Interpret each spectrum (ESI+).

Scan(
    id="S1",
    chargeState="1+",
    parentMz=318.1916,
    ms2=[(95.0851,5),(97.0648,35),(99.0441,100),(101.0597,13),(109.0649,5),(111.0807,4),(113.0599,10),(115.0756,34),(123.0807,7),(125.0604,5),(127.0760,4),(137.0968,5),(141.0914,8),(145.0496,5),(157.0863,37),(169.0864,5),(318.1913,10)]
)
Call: Ion C15H28NO6+, likely [M+NH4]+ of C15H24O6; structure open. It comes off at 5.7 min.
Ranked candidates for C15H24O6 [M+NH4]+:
- 11% CC=COC1C(C2COC(C)(C)O2)OC2OC(C)(C)OC21
- 89% none of these
Peak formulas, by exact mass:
- 95.0851 C7H11+
- 97.0648 C6H9O+
- 99.0441 C5H7O2+
- 101.0597 C5H9O2+
- 109.0649 C7H9O+
- 111.0807 C7H11O+
- 113.0599 C6H9O2+
- 115.0756 C6H11O2+
- 123.0807 C8H11O+
- 125.0604 C7H9O2+
- 127.0760 C7H11O2+
- 137.0968 C9H13O+
- 141.0914 C8H13O2+
- 145.0496 C6H9O4+
- 157.0863 C8H13O3+
- 169.0864 C9H13O3+
- 318.1913 C15H28NO6+ precursor

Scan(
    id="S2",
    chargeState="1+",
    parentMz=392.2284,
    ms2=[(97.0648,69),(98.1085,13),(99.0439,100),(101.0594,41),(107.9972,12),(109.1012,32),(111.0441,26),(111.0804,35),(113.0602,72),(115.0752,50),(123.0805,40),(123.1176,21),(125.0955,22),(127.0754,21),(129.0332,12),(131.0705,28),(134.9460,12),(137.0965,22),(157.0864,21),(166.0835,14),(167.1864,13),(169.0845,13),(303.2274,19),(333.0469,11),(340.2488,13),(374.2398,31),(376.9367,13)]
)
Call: Best ion formula, uncertain: C18H34NO8+. It comes off at 5.8 min.
Peak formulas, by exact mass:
- 97.0648 C6H9O+
- 99.0439 C5H7O2+
- 101.0594 C5H9O2+
- 109.1012 C8H13+
- 111.0441 C6H7O2+
- 111.0804 C7H11O+
- 113.0602 C6H9O2+
- 115.0752 C6H11O2+
- 123.0805 C8H11O+
- 123.1176 C9H15+
- 125.0955 C8H13O+
- 127.0754 C7H11O2+
- 129.0332 C9H5O+
- 131.0705 C6H11O3+
- 137.0965 C9H13O+
- 157.0864 C8H13O3+

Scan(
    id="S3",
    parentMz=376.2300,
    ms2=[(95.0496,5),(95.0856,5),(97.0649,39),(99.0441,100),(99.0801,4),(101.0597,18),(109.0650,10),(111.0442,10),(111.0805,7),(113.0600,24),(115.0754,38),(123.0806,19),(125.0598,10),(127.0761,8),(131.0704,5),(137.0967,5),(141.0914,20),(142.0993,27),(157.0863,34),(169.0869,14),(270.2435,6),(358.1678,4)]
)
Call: Candidate ion formulas, none certain: C16H35NNaO7+ (97% of fragment height). Top candidate: [M+Na]+ of C16H35NO7. Under C16H35NNaO7+: assigned ions: 169.0869 C9H13O3+, 157.0863 C8H13O3+, 141.0914 C8H13O2+, 137.0967 C9H13O+, 131.0704 C6H11O3+, 127.0761 C7H11O2+, 125.0598 C7H9O2+, 123.0806 C8H11O+, 115.0754 C6H11O2+, 113.0600 C6H9O2+, 111.0805 C7H11O+, 111.0442 C6H7O2+, 109.0650 C7H9O+, 101.0597 C5H9O2+, 99.0801 C6H11O+, 99.0441 C5H7O2+, 97.0649 C6H9O+, 95.0856 C7H11+, 95.0496 C6H7O+. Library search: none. It comes off at 5.9 min.

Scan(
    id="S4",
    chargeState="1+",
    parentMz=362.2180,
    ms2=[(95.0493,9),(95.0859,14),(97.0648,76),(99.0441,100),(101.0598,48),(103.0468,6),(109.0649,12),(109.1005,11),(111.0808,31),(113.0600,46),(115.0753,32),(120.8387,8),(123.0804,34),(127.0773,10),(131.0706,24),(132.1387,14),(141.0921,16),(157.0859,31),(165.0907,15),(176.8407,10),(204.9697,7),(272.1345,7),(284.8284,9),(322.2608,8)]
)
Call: Ion C17H32NO7+, likely [M+NH4]+ of C17H28O7; structure open. It comes off at 5.7 min.
Peak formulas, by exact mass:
- 95.0493 C6H7O+
- 95.0859 C7H11+
- 97.0648 C6H9O+
- 99.0441 C5H7O2+
- 101.0598 C5H9O2+
- 109.0649 C7H9O+
- 109.1005 C8H13+
- 111.0808 C7H11O+
- 113.0600 C6H9O2+
- 115.0753 C6H11O2+
- 123.0804 C8H11O+
- 131.0706 C6H11O3+
- 141.0921 C8H13O2+
- 157.0859 C8H13O3+
- 165.0907 C10H13O2+

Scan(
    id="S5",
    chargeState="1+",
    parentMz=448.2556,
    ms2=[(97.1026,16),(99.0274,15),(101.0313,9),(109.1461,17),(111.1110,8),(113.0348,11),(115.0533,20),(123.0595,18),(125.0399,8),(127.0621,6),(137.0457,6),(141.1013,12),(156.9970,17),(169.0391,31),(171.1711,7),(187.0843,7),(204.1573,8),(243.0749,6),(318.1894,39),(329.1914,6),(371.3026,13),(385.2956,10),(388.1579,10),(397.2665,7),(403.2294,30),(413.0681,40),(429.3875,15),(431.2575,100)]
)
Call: By mass alone: 137.0457 C5H5N4O+, 113.0348 C4H5N2O2+. No confident formula. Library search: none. It comes off at 5.6 min.

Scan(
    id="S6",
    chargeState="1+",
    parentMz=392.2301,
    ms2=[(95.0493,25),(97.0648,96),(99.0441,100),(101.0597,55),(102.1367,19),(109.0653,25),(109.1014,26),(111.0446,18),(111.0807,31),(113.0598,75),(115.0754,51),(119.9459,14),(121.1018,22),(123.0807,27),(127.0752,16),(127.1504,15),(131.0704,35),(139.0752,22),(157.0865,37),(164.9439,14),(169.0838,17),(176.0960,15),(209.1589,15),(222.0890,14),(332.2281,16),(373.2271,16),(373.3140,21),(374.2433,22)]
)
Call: Best ion formula, uncertain: C18H34NO8+. It comes off at 5.6 min.
Peak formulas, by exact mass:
- 95.0493 C6H7O+
- 97.0648 C6H9O+
- 99.0441 C5H7O2+
- 101.0597 C5H9O2+
- 109.0653 C7H9O+
- 109.1014 C8H13+
- 111.0446 C6H7O2+
- 111.0807 C7H11O+
- 113.0598 C6H9O2+
- 115.0754 C6H11O2+
- 121.1018 C9H13+
- 123.0807 C8H11O+
- 127.0752 C7H11O2+
- 131.0704 C6H11O3+
- 139.0752 C8H11O2+
- 157.0865 C8H13O3+

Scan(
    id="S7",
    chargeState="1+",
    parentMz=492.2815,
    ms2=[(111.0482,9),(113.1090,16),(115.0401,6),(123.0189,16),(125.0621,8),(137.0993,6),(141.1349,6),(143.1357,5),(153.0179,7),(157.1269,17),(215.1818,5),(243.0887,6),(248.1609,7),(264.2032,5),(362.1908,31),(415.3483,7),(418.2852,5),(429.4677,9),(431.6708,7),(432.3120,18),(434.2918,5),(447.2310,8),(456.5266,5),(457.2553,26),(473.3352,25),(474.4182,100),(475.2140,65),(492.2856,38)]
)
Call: Ion formula C23H42NO10+; adduct and structure open. This scan alone may not settle the call. Much of the strong signal is not assigned to this ion. It comes off at 5.8 min.

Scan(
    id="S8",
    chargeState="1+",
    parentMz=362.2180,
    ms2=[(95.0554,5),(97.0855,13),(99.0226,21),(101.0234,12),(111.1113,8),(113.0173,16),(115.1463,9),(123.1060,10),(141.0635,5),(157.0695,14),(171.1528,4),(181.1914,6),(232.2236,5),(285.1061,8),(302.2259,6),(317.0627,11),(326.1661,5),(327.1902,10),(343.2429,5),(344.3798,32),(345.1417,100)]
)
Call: Ion formula C17H32NO7+; adduct and structure open. This scan alone may not settle the call. Much of the strong signal is not assigned to this ion. It comes off at 5.7 min.

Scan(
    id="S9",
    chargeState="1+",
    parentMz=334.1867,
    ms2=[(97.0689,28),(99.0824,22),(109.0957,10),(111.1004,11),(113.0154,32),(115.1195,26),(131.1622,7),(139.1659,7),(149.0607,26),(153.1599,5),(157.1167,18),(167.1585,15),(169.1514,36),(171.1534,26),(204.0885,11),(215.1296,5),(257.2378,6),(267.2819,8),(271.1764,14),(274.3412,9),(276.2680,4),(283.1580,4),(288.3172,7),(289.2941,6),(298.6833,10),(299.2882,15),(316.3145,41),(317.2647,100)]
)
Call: Ion formula C15H28NO7+; adduct and structure open. This scan alone may not settle the call. Much of the strong signal is not assigned to this ion. It comes off at 5.9 min.

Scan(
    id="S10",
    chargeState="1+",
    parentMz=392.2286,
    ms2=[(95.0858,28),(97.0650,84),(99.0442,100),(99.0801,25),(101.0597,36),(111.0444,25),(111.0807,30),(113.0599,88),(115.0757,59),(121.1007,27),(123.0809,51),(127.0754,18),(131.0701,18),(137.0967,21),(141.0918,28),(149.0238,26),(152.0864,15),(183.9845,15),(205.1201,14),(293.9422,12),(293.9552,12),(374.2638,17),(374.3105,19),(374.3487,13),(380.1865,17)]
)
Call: Best ion formula, uncertain: C18H34NO8+. It comes off at 5.9 min.
Peak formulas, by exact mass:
- 95.0858 C7H11+
- 97.0650 C6H9O+
- 99.0442 C5H7O2+
- 99.0801 C6H11O+
- 101.0597 C5H9O2+
- 111.0444 C6H7O2+
- 111.0807 C7H11O+
- 113.0599 C6H9O2+
- 115.0757 C6H11O2+
- 121.1007 C9H13+
- 123.0809 C8H11O+
- 127.0754 C7H11O2+
- 131.0701 C6H11O3+
- 137.0967 C9H13O+
- 141.0918 C8H13O2+
- 149.0238 C8H5O3+

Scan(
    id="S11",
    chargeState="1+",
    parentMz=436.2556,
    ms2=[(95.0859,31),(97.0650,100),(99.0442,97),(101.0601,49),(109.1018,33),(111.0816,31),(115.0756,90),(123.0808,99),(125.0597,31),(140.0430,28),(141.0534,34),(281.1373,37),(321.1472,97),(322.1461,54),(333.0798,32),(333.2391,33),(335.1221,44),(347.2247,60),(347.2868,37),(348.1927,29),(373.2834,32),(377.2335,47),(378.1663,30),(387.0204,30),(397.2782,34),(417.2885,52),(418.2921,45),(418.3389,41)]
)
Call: By mass alone: 125.0597 C7H9O2+, 123.0808 C8H11O+, 115.0756 C6H11O2+, 109.1018 C8H13+, 101.0601 C5H9O2+, 99.0442 C5H7O2+, 97.0650 C6H9O+, 95.0859 C7H11+. No confident formula. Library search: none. It comes off at 6.0 min.

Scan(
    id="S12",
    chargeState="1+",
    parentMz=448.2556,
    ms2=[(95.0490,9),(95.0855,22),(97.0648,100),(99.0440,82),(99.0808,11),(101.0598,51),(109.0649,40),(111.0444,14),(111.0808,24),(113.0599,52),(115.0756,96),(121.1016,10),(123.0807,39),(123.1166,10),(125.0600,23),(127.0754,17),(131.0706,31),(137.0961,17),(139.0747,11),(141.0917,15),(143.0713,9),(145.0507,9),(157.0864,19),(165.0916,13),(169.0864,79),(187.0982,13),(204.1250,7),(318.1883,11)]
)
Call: Best ion formula, uncertain: C21H38NO9+. It comes off at 5.6 min.
Peak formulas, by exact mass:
- 95.0490 C6H7O+
- 95.0855 C7H11+
- 97.0648 C6H9O+
- 99.0440 C5H7O2+
- 99.0808 C6H11O+
- 101.0598 C5H9O2+
- 109.0649 C7H9O+
- 111.0444 C6H7O2+
- 111.0808 C7H11O+
- 113.0599 C6H9O2+
- 115.0756 C6H11O2+
- 121.1016 C9H13+
- 123.0807 C8H11O+
- 123.1166 C9H15+
- 125.0600 C7H9O2+
- 127.0754 C7H11O2+
- 131.0706 C6H11O3+
- 137.0961 C9H13O+
- 139.0747 C8H11O2+
- 141.0917 C8H13O2+
- 143.0713 C7H11O3+
- 145.0507 C6H9O4+
- 157.0864 C8H13O3+
- 165.0916 C10H13O2+
- 169.0864 C9H13O3+

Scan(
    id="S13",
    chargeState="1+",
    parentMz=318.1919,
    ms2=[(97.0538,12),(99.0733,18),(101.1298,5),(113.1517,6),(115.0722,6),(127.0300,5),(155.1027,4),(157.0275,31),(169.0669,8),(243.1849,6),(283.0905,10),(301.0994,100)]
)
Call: Ion formula C15H28NO6+; adduct and structure open. This scan alone may not settle the call. Much of the strong signal is not assigned to this ion. It comes off at 5.9 min.

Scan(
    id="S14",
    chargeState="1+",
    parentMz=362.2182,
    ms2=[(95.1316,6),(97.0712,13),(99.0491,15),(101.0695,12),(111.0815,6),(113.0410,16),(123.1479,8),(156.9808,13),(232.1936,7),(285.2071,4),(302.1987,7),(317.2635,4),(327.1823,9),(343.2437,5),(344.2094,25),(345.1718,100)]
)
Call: Ion formula C17H32NO7+; adduct and structure open. This scan alone may not settle the call. Much of the strong signal is not assigned to this ion. It comes off at 5.9 min.

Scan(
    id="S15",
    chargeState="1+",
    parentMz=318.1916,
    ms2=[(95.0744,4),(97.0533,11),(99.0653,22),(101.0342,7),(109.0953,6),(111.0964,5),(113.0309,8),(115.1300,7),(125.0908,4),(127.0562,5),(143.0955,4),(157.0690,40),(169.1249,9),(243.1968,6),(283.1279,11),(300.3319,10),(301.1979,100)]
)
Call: Ion formula C15H28NO6+; adduct and structure open. This scan alone may not settle the call. Much of the strong signal is not assigned to this ion. It comes off at 5.7 min.

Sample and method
Instrument: LTQ Velos ETD
Run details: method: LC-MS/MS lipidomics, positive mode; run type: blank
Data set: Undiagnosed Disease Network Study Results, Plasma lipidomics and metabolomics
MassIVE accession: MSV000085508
